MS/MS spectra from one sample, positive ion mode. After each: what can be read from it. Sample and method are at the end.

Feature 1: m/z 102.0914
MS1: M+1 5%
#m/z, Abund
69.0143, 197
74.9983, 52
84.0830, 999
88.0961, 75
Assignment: Ion formula probably C5H12NO+. RT 35.2 min. Energy setting: 35.

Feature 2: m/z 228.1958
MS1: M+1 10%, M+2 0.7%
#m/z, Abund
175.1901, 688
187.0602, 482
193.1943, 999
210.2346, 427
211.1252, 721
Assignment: Ion formula probably C13H26NO2+. Some main peaks are unassigned, so the spectrum may be mixed. RT 35.3 min. Energy setting: 35.

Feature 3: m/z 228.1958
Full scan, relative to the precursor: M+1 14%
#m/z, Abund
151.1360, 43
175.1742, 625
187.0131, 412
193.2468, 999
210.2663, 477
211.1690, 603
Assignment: Ion formula probably C13H26NO2+. Some main peaks are unassigned, so the spectrum may be mixed. RT 35.3 min. Energy setting: 35.

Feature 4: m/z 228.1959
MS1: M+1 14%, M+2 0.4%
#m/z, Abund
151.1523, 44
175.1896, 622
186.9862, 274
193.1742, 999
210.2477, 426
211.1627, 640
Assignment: Ion formula probably C13H26NO2+. A better scan would help confirm this. Some main peaks are unassigned, so the spectrum may be mixed. RT 35.3 min. Energy setting: 35.

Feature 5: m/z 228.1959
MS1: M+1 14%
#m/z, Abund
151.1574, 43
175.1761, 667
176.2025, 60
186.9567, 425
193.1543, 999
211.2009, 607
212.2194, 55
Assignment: Ion formula probably C13H26NO2+. A better scan would help confirm this. Some main peaks are unassigned, so the spectrum may be mixed. RT 35.4 min. Energy setting: 35.

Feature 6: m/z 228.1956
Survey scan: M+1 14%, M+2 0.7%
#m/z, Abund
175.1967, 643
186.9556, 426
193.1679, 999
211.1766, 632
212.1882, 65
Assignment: C13H26NO2+; most likely C13H22O2 as [M+NH4]+. No structure assigned. Some main peaks are unassigned, so the spectrum may be mixed. RT 35.4 min. Energy setting: 35.

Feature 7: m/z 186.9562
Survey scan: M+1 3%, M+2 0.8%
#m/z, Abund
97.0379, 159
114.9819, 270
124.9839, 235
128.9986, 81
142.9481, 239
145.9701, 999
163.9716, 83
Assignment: Reads as inorganic or metal-containing ion. RT 35.4 min. Energy setting: 35.

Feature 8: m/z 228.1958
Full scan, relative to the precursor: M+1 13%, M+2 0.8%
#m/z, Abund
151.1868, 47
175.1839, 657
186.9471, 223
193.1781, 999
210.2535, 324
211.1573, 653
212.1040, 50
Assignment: Ion formula probably C13H26NO2+. A better scan would help confirm this. Some main peaks are unassigned, so the spectrum may be mixed. RT 35.5 min. Energy setting: 35.

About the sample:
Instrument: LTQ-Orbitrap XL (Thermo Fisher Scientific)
Sample: a blank or control run
Project: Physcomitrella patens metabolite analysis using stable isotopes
